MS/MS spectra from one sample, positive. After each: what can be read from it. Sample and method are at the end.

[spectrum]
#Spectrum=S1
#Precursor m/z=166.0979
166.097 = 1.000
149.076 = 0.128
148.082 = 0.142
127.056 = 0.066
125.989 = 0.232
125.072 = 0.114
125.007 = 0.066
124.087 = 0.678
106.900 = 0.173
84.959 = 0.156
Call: Neutral losses: C2H2O to 124.087. Ion formula probably C8H12N3O+. A better scan would help confirm this. tR 6.9 min.

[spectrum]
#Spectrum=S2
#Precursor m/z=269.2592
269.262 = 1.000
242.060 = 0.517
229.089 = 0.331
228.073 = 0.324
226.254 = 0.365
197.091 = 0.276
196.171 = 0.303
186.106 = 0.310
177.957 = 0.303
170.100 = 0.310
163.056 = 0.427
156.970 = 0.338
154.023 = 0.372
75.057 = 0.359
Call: Neutral losses: HNCO to 226.254. Low-mass fragments fit 75.057 C2H7N2O+. No confident formula. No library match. tR 5.3 min.

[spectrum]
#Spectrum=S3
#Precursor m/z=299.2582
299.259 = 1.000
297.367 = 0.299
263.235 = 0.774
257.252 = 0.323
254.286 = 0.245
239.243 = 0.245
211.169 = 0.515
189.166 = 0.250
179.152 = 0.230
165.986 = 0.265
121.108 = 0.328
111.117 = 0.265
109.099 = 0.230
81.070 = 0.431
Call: Neutral losses: 2 H2O to 263.235. The ion is C18H35O3+. Some main peaks are unassigned, so the spectrum may be mixed. tR 6.8 min.

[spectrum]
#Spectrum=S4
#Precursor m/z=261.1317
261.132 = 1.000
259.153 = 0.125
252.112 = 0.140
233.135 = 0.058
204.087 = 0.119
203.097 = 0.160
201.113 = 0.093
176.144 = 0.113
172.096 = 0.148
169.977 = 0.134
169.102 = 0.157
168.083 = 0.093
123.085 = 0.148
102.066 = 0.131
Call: Neutral losses: CO to 233.135. Low-mass fragments fit 169.102 C13H13+. No confident formula. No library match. tR 7.0 min.

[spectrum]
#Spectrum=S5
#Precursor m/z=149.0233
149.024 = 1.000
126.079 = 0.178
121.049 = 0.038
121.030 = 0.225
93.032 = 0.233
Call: The ion is C8H5O3+. A better scan would help confirm this. tR 6.5 min.

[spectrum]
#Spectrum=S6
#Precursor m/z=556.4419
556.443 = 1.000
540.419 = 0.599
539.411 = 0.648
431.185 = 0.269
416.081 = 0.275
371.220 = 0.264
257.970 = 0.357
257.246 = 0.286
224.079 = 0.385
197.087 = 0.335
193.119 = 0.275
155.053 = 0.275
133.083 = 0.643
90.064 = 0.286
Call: Ion formula probably C28H62NO9+. A better scan would help confirm this. Some main peaks are unassigned, so the spectrum may be mixed. tR 6.8 min.

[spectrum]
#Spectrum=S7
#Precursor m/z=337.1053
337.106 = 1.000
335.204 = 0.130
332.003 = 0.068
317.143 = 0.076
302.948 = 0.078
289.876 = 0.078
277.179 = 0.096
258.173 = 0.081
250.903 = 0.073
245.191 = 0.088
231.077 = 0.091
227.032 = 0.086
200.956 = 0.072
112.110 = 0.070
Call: Ion formula probably C18H18NaO5+. Another ion of the same compound would help confirm this. tR 5.6 min.

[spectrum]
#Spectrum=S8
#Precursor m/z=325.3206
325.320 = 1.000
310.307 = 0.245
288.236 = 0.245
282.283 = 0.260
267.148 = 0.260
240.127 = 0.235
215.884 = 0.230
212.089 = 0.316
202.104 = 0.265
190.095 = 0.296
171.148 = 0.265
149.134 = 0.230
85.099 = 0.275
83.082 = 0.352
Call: No confident formula. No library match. tR 6.8 min.

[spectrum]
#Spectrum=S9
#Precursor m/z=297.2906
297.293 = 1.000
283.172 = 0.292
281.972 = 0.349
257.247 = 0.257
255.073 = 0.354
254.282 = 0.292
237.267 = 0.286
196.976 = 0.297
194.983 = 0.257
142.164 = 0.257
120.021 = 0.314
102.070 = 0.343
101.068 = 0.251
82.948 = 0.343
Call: Ion formula probably C18H37N2O+. A better scan would help confirm this. Some main peaks are unassigned, so the spectrum may be mixed. tR 5.7 min.

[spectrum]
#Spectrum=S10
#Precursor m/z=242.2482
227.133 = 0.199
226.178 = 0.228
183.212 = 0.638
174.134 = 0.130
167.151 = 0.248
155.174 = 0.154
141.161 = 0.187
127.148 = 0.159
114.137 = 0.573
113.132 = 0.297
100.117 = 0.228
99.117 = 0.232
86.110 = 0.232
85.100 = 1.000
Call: Ion formula probably C15H32NO+. A better scan would help confirm this. Some main peaks are unassigned, so the spectrum may be mixed. tR 6.9 min.

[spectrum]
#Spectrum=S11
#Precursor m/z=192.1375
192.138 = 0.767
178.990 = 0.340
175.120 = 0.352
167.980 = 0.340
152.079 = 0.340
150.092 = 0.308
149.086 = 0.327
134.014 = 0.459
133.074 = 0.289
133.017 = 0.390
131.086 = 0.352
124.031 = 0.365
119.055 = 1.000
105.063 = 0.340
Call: Ion formula probably C12H18NO+. A better scan would help confirm this. Some main peaks are unassigned, so the spectrum may be mixed. tR 6.4 min.

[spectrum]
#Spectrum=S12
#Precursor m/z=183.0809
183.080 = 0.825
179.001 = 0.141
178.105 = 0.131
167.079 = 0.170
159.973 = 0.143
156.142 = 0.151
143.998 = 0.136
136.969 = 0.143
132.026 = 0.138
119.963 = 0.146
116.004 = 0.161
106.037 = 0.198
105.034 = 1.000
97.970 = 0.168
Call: Neutral losses: C6H6 to 105.034. Tentatively Benzophenone, O=C(c1ccccc1)c1ccccc1 (C13H10O, [M+H]+). Some main peaks are unassigned, so the spectrum may be mixed. tR 5.2 min.

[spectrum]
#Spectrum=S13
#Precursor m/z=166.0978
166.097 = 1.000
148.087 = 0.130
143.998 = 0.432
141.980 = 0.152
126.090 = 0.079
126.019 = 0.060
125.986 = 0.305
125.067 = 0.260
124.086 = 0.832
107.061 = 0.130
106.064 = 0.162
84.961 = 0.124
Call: Neutral losses: H2O to 148.087, C2H2O to 124.086. Ion formula probably C8H12N3O+. A better scan would help confirm this. tR 6.3 min.

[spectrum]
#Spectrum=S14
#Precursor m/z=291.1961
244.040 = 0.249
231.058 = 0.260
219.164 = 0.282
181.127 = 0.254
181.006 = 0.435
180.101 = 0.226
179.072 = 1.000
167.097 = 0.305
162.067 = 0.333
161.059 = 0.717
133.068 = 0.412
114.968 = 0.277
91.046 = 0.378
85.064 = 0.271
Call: Peaks explained: 179.072 C10H11O3+, 85.064 C5H9O+. Tentatively Octinoxate, CCCCC(CC)COC(=O)C=Cc1ccc(OC)cc1 or a related isomer (C18H26O3, [M+H]+). Some main peaks are unassigned, so the spectrum may be mixed. tR 6.4 min.

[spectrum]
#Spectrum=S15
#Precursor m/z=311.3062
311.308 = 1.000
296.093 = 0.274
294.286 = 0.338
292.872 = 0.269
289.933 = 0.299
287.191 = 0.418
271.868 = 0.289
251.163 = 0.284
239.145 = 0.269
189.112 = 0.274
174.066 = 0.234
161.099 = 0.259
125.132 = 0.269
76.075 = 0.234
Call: Ion formula probably C19H39N2O+. A better scan would help confirm this. Some main peaks are unassigned, so the spectrum may be mixed. tR 6.0 min.

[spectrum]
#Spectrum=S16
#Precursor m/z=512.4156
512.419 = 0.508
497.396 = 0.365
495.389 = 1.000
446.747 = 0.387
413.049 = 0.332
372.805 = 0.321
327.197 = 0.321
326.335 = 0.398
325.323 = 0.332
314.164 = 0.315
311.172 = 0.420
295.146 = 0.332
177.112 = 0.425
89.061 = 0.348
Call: Neutral losses: NH3 to 495.389. Low-mass fragments fit 89.061 C4H9O2+. Commonly read as 89.061 (polyethylene glycol unit), though other structures fit. No confident formula. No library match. tR 6.8 min.

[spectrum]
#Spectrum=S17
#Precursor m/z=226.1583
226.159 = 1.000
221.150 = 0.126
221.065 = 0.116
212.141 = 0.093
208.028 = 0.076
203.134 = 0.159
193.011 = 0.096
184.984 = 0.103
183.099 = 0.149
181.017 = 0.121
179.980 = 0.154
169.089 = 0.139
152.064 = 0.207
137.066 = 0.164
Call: Ion formula probably C16H20N+. A better scan would help confirm this. Some main peaks are unassigned, so the spectrum may be mixed. tR 6.8 min.

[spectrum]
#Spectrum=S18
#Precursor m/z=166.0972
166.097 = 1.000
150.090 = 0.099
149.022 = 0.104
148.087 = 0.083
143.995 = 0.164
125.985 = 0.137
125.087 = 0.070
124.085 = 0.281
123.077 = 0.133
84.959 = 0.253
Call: Neutral losses: H2O to 148.087. Ion formula probably C8H12N3O+. A better scan would help confirm this. Some main peaks are unassigned, so the spectrum may be mixed. tR 5.9 min.

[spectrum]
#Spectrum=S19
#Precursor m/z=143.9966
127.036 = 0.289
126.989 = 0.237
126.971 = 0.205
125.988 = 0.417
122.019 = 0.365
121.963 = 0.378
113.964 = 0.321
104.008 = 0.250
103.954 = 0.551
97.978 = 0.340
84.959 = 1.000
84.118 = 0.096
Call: Likely inorganic or metal-containing ion. A better scan would help confirm this. (p = 0.70). tR 5.2 min.

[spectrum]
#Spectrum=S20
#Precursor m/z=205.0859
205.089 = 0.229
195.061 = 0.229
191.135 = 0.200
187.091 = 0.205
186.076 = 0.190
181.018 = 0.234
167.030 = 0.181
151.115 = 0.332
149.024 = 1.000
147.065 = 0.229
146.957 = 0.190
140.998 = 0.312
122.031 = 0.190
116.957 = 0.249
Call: Neutral losses: C4H8 to 149.024. Ion formula probably C12H13O3+. Possibly formed in the source. Some main peaks are unassigned, so the spectrum may be mixed. tR 6.5 min.

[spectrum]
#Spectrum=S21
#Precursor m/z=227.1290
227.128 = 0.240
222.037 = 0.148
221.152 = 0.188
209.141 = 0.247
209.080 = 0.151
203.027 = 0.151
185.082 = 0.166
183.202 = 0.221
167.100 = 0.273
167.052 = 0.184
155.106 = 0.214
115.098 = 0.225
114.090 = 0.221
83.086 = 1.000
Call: Neutral losses: C3H6 to 185.082. Ion formula probably C12H19O4+. Another ion of the same compound would help confirm this. Some main peaks are unassigned, so the spectrum may be mixed. tR 5.3 min.

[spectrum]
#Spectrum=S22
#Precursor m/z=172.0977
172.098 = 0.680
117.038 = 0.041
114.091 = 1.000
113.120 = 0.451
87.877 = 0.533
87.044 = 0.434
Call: Peaks explained: 114.091 C6H12NO+, 87.044 C4H7O2+. C8H14NO3+; most likely C8H13NO3 as [M+H]+. No structure assigned. (p = 0.89). tR 6.6 min.

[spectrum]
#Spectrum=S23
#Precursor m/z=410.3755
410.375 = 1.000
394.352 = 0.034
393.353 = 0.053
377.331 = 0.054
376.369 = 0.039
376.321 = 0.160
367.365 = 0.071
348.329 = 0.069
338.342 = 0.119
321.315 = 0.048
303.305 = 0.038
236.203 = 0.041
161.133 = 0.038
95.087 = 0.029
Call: No confident formula. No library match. tR 5.4 min.

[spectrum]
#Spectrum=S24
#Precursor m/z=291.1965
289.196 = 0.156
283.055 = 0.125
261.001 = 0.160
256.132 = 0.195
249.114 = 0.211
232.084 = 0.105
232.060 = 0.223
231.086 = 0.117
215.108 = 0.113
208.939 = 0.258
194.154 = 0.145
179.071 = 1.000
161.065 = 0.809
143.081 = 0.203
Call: Tentatively Octinoxate, CCCCC(CC)COC(=O)C=Cc1ccc(OC)cc1 or a related isomer (C18H26O3, [M+H]+). Some main peaks are unassigned, so the spectrum may be mixed. tR 5.3 min.

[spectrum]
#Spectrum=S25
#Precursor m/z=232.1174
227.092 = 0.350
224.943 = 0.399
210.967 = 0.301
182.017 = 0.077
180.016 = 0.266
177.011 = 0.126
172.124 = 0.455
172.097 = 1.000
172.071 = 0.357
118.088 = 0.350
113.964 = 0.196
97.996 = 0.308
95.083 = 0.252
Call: Neutral losses: C2H4O2 to 172.097. Low-mass fragments fit 172.071 C6H10N3O3+. No confident formula. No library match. tR 5.2 min.

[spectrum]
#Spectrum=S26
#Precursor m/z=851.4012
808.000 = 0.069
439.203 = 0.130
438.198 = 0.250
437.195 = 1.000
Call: Ion formula probably C48H60NaO12+. (p = 0.79). tR 5.4 min.

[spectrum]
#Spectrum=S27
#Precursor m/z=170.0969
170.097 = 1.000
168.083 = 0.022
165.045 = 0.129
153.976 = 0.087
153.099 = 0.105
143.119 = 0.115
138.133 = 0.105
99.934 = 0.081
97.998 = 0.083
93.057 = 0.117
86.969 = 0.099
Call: Ion formula probably C12H12N+. tR 5.6 min.

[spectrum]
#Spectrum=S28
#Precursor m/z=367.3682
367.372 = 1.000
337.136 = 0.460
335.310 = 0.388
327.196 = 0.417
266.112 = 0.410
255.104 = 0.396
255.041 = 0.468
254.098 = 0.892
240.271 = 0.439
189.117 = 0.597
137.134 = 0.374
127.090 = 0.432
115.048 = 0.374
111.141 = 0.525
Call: Low-mass fragments fit 137.134 C10H17+. No confident formula. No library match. tR 6.6 min.

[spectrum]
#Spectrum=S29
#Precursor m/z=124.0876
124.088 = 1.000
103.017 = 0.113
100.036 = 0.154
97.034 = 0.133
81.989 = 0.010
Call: Ion formula probably C6H10N3+. A better scan would help confirm this. tR 5.5 min.

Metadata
Organism: Pan troglodytes
MS platform: maXis
Preparation in this study: Skin swabs extracted; C18 reversed-phase LC-MS/MS, positive mode, maXis qTOF.
Study design: Skin swabs from Hadza people and from chimpanzees, plus environmental items such as repellents, were profiled by untargeted LC-MS/MS. The design compares skin of different body sites and species against control blanks.
Method: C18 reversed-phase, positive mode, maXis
Material: skin swab
Data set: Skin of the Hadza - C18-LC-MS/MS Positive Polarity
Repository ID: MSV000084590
